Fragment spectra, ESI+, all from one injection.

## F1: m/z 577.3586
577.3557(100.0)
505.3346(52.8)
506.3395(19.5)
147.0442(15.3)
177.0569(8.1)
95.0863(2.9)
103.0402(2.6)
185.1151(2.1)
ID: Best ion formula, uncertain: C27H54NaO11+. A better scan would help confirm this. It comes off at 254 s.
Candidates for C27H54O11 [M+Na]+, with the chance of each: CCCCCCCCOCCOCCOCCOCCOCCOCCOCCOCCOCCC(=O)O (32%); not listed (68%)

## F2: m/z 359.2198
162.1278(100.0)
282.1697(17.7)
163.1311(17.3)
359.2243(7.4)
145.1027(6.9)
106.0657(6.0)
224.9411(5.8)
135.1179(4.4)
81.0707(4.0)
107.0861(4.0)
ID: Best ion formula, uncertain: C20H32NaO4+. Another ion of the same compound would help confirm this. Some main peaks are unassigned, so the spectrum may be mixed. It comes off at 255 s.

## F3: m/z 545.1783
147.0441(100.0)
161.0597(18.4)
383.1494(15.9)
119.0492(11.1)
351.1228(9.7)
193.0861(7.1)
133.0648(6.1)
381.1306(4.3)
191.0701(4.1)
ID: Ion C29H30NaO9+, likely [M+Na]+ of C29H30O9; structure open. A better scan would help confirm this. It comes off at 255 s.

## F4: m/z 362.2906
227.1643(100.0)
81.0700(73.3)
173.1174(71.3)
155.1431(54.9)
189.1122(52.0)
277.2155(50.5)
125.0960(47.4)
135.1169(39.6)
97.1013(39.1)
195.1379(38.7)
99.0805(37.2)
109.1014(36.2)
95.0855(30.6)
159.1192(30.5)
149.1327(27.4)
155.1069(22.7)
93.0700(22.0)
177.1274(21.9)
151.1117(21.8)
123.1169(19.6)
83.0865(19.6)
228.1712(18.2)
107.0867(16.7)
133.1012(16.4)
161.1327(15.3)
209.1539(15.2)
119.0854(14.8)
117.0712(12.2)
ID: Peaks explained: 277.2155 C18H29O2+, 189.1122 C9H17O4+, 173.1174 C9H17O3+, 155.1431 C10H19O+, 125.0960 C8H13O+, 81.0700 C6H9+. Ion formula C19H40NO5+; adduct and structure open. It comes off at 257 s.

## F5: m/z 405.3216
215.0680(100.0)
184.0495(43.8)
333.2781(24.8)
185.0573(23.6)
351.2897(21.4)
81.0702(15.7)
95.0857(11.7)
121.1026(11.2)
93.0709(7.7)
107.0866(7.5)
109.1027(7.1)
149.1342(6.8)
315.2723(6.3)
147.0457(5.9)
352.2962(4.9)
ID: Neutral losses: 3 H2O to 351.2897. Ion formula C22H45O6+; adduct and structure open. A better scan would help confirm this. Some main peaks are unassigned, so the spectrum may be mixed. It comes off at 257 s.

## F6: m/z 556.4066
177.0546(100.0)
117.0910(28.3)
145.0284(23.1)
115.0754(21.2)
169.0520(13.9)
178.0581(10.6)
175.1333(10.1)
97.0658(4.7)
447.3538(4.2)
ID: Ion C27H58NO10+, likely [M+NH4]+ of C27H54O10; structure open. A better scan would help confirm this. It comes off at 258 s.

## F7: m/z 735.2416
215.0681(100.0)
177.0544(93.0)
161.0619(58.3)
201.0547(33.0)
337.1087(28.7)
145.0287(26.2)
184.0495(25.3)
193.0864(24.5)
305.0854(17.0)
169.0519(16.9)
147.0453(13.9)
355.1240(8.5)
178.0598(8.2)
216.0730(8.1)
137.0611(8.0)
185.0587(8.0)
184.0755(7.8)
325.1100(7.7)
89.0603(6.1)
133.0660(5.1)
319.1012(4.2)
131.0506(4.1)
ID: Fragments: 215.0681 C11H12NaO3+, 177.0544 C10H9O3+. Best ion formula, uncertain: C40H40NaO12+. It comes off at 258 s.
Candidates for C20H20O6 [2M+Na]+, with the chance of each: Sinapyl p-coumarate, COc1cc(C=CCOC(=O)C=Cc2ccc(O)cc2)cc(OC)c1O (30%); not listed (70%)

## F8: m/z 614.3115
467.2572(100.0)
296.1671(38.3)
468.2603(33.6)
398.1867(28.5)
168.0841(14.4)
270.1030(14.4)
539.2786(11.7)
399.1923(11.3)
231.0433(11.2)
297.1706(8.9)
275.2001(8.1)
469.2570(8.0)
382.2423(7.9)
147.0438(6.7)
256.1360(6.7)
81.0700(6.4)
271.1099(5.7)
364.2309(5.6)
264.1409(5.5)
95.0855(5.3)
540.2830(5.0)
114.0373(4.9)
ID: Neutral losses: C2H5NO2 to 539.2786. Ion C29H48N3O9S+, likely [M+H]+ of C29H47N3O9S; structure open. Class: Carboxylic acids and derivatives. Another ion of the same compound would help confirm this. It comes off at 258 s.

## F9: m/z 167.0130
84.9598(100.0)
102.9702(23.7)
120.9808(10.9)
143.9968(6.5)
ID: Reads as inorganic or metal-containing ion. It comes off at 258 s.

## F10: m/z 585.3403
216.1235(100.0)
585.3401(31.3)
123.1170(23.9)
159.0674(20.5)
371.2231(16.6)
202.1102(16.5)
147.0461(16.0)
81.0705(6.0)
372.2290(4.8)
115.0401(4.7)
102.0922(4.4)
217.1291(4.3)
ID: Main product ions: 216.1235 C10H18NO4+, 123.1170 C9H15+. Best ion formula, uncertain: C29H49N2O10+. It comes off at 259 s.

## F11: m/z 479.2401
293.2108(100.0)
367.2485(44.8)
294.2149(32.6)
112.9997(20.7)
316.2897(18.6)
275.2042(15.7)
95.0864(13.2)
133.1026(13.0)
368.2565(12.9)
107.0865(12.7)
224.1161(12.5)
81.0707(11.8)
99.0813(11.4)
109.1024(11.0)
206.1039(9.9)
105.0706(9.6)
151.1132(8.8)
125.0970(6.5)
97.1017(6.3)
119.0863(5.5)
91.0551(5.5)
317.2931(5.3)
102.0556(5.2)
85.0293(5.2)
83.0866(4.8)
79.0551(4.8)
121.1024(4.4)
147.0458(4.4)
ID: By mass alone: 107.0865 C8H11+, 95.0864 C7H11+, 81.0707 C6H9+. It comes off at 261 s.

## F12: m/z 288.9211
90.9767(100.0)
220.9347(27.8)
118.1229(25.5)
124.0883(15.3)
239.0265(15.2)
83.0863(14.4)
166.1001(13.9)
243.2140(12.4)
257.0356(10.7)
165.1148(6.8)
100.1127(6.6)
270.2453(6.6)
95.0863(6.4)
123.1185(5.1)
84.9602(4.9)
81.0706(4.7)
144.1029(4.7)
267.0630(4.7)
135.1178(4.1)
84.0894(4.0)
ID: Reads as inorganic or metal-containing ion. A better scan would help confirm this. It comes off at 262 s.

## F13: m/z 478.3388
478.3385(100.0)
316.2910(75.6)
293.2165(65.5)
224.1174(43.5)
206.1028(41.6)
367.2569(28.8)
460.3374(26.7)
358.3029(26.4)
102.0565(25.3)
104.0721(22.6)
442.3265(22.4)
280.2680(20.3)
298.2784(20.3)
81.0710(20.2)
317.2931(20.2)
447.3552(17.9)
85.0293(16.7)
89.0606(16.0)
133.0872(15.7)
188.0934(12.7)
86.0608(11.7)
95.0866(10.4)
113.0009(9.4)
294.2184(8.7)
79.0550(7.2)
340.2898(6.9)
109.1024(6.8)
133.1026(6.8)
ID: Best ion formula, uncertain: C24H48NO8+. A better scan would help confirm this. It comes off at 263 s.

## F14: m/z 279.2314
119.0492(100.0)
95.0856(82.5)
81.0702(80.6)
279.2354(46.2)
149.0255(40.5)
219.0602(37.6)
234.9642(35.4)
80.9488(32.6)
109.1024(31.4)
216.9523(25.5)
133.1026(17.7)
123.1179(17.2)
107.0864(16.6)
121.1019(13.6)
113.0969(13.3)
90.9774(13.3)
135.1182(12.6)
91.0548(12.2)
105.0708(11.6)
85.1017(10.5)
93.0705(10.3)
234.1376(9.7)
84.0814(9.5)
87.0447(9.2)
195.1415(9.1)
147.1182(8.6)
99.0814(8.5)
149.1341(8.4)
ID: Ion formula C18H31O2+; adduct and structure open. A better scan would help confirm this. It comes off at 263 s.

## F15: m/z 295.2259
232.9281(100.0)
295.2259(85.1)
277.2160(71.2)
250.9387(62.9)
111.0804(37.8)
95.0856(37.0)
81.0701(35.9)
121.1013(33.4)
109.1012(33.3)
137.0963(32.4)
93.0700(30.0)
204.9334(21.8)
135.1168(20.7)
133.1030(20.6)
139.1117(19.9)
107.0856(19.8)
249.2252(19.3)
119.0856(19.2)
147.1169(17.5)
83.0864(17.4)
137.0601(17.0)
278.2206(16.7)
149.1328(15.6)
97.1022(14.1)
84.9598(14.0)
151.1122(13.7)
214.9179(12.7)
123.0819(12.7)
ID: Neutral losses: H2O to 277.2160. Fragments: 277.2160 C18H29O2+, 111.0804 C7H11O+, 95.0856 C7H11+. Best ion formula, uncertain: C18H31O3+. It comes off at 263 s.

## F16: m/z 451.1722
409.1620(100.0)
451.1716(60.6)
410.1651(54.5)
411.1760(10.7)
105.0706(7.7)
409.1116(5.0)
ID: Neutral losses: C2H2O to 409.1620. Fragments: 409.1620 C22H26NaO6+, 105.0706 C8H9+. Ion C24H28NaO7+, likely [M+Na]+ of C24H28O7; structure open. It comes off at 263 s.
Candidates for C24H28O7 [M+Na]+, with the chance of each: COc1cc(CC(C)C(C)C(=O)c2ccc(OC(C)=O)c(OC)c2)ccc1OC(C)=O (18%); COc1cc2c(c(OC(C)=O)c1OC)-c1c(cc3c(c1OC)OCO3)CC(C)C(C)C2 (5%); COc1cc(CC2COCC2Cc2ccc(OC(C)=O)c(OC)c2)ccc1OC(C)=O (in silico) (3%); not listed (74%)

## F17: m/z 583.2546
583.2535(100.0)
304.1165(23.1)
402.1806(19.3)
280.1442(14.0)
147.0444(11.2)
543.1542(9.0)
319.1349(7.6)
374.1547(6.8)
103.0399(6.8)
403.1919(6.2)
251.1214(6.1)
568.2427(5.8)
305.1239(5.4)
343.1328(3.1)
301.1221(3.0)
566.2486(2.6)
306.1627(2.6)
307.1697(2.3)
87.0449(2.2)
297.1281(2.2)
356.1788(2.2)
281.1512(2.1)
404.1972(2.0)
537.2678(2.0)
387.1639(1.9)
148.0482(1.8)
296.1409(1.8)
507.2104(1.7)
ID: Neutral losses: C6H12O6 to 403.1919. Best ion formula, uncertain: C30H40NaO10+. A better scan would help confirm this. It comes off at 264 s.

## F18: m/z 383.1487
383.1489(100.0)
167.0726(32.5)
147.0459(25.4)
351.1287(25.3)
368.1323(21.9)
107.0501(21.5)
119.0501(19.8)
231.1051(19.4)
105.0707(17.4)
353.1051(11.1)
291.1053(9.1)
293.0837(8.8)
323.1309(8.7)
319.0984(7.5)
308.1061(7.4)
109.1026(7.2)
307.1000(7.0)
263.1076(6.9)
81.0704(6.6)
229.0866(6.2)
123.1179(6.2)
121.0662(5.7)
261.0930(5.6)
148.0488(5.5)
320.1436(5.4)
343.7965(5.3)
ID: Ion formula C22H23O6+; adduct and structure open. A better scan would help confirm this. It comes off at 264 s.

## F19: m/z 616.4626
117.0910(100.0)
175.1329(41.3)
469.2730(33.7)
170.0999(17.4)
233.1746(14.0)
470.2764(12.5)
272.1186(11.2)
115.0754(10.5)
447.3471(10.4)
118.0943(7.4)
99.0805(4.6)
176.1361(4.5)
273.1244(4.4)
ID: Fragments: 233.1746 C12H25O4+, 175.1329 C9H19O3+, 117.0910 C6H13O2+, 115.0754 C6H11O2+. Likely PPG (10), CC(O)COC(C)COC(C)COC(C)COC(C)COC(C)COC(C)COC(C)COC(C)COC(C)CO (C30H62O11, [M+NH4]+). Class: Organooxygen compounds. It comes off at 266 s.
Candidates for C30H62O11 [M+NH4]+, with the chance of each: PPG (10), CC(O)COC(C)COC(C)COC(C)COC(C)COC(C)COC(C)COC(C)COC(C)COC(C)CO (75%); not listed (25%)

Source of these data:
Sample origin: Zea mays with Bacillus subtilis
Mass spectrometer: Q-Exactive
Preparation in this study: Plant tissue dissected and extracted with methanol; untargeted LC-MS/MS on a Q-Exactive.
Run details: material: corn plant tissue; treatment: Bacillus subtilis inoculation; extract: methanol
Data set: Corn-Bacillus Interaction V
Repository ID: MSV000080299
